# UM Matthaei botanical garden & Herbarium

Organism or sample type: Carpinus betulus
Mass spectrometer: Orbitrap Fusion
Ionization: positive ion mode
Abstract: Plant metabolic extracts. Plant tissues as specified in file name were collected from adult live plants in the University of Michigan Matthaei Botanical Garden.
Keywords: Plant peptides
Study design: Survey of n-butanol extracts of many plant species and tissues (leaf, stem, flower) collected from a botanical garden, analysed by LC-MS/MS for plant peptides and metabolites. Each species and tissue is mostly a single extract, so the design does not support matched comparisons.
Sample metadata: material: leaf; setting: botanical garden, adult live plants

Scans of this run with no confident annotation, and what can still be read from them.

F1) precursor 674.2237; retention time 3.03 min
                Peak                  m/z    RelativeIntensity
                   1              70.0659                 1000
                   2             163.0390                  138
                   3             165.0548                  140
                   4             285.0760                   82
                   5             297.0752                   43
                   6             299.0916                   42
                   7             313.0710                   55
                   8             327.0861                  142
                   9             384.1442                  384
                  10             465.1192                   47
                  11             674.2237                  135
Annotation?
Fragments with one fitting formula: 70.0659 C4H8N+. Often a marker: 70.0659 (proline immonium); isomers are possible. Tentative formulas, best first: C36H36NO12+ (score 0.43, explains 98%). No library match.

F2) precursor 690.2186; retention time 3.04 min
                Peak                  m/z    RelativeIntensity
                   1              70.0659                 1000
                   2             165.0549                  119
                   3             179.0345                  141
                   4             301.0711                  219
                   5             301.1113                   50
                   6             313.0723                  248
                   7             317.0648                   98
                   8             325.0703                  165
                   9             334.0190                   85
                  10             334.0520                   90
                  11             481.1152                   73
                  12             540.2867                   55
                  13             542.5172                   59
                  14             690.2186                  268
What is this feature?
Tentative formulas, best first: C36H36NO13+ (score 0.51, explains 87%). Under C36H36NO13+: main product ions: 481.1152 C25H21O10+, 334.0190 C14H8NO9+, 325.0703 C18H13O6+, 317.0648 C16H13O7+, 313.0723 C17H13O6+, 301.0711 C16H13O6+, 179.0345 C9H7O4+, 165.0549 C9H9O3+, 70.0659 C4H8N+. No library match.

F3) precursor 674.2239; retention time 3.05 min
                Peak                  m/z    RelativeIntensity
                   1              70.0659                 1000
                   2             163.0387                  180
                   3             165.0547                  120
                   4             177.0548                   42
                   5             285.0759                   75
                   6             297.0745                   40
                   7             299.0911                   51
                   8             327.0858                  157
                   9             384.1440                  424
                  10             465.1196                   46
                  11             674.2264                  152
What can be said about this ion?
Fragments with one fitting formula: 70.0659 C4H8N+. Often a marker: 70.0659 (proline immonium); isomers are possible. Tentative formulas, best first: C24H40N3O19+ (score 0.10, explains 97%). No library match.

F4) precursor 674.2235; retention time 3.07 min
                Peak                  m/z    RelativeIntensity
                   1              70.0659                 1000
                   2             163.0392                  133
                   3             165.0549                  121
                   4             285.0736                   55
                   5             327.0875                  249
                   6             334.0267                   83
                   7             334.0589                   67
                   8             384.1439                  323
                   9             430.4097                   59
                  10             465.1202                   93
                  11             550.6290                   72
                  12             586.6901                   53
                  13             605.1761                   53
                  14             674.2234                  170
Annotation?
Fragments with one fitting formula: 70.0659 C4H8N+. Often a marker: 70.0659 (proline immonium); isomers are possible. Tentative formulas, best first: C34H37NNaO12+ (score 0.08, explains 76%). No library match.

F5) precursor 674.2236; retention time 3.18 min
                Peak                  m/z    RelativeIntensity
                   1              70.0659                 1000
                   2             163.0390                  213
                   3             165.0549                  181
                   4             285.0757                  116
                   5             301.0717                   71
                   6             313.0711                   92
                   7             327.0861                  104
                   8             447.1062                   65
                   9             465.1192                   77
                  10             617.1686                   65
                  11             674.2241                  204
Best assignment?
Fragments with one fitting formula: 70.0659 C4H8N+. Often a marker: 70.0659 (proline immonium); isomers are possible. Tentative formulas, best first: C36H36NO12+ (score 0.46, explains 100%). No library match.

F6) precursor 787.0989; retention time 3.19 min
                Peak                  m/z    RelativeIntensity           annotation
                   1             127.0393                   50
                   2             153.0184                 1000            C7H5O4+
                   3             277.0345                  865           C13H9O7+
                   4             303.0136                  217
Annotation?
Likely formula C34H26O22 ([M+H]+, ion C34H27O22+). Class: Tannins.
Chance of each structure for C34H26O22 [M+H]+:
Tellimagrandin I, O=C(OC1C(O)OC2COC(=O)c3cc(O)c(O)c(O)c3-c3c(cc(O)c(O)c3O)C(=O)OC2C1OC(=O)c1cc(O)c(O)c(O)c1)c1cc(O)c(O)c(O)c1: 0.11
O=C(OCC1OC(OC(=O)c2cc(O)c(O)c(O)c2)C(O)C2OC(=O)c3cc(O)c(O)c(O)c3-c3c(cc(O)c(O)c3O)C(=O)OC12)c1cc(O)c(O)c(O)c1: 0.04
other: 0.85

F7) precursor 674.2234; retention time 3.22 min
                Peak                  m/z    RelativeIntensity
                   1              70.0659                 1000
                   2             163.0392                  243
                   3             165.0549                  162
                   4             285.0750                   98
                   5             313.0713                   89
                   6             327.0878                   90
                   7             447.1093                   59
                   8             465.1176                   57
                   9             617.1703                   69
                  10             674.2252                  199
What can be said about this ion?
Fragments with one fitting formula: 70.0659 C4H8N+. Often a marker: 70.0659 (proline immonium); isomers are possible. Tentative formulas, best first: C36H36NO12+ (score 0.47, explains 94%). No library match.

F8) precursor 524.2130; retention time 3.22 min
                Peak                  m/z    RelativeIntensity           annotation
                   1              85.0290                   52            C4H5O2+
                   2             211.0755                  889          C14H11O2+
                   3             223.0755                   71          C15H11O2+
                   4             225.0910                  251          C15H13O2+
                   5             249.0910                   60          C17H13O2+
                   6             253.0859                  142          C16H13O3+
                   7             263.1068                  135          C18H15O2+
                   8             267.1018                   62          C17H15O3+
                   9             273.0912                   69          C19H13O2+
                  10             281.1170                   51          C18H17O3+
                  11             291.1016                  382
                  12             309.1122                 1000
                  13             327.1230                  181          C19H19O5+
                  14             345.1334                  119          C19H21O6+
Which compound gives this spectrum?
Likely formula C25H30O11 ([M+NH4]+, ion C25H34NO11+).
